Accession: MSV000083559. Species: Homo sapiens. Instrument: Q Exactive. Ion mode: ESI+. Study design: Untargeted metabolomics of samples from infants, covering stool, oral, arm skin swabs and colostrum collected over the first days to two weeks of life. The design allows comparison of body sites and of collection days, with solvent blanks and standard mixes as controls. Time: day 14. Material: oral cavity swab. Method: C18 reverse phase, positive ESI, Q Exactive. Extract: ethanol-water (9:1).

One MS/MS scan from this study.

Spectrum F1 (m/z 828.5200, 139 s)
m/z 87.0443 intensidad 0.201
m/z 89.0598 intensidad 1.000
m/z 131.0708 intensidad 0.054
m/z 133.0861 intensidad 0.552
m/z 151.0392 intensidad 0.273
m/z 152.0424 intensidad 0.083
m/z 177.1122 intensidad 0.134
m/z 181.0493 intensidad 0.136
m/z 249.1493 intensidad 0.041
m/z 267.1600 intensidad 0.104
Tentatively OCCOCCOCCOCCOCCOCCOCCOCCOCCOCCOCCOCCOCCOCCOCCOCCOCCOCCO (C36H74O19, [M+NH4]+). Class: Organooxygen compounds. This scan alone may not settle the call.
Assigned peaks: 267.1600: C15H23O4+; 249.1493: C15H21O3+; 181.0493: C9H9O4+; 177.1122: C8H17O4+; 151.0392: C8H7O3+; 133.0861: C6H13O3+; 131.0708: C6H11O3+; 89.0598: C4H9O2+; 87.0443: C4H7O2+
Structure candidates for C36H74O19 [M+NH4]+, most likely first: OCCOCCOCCOCCOCCOCCOCCOCCOCCOCCOCCOCCOCCOCCOCCOCCOCCOCCO: 0.61; not listed: 0.39
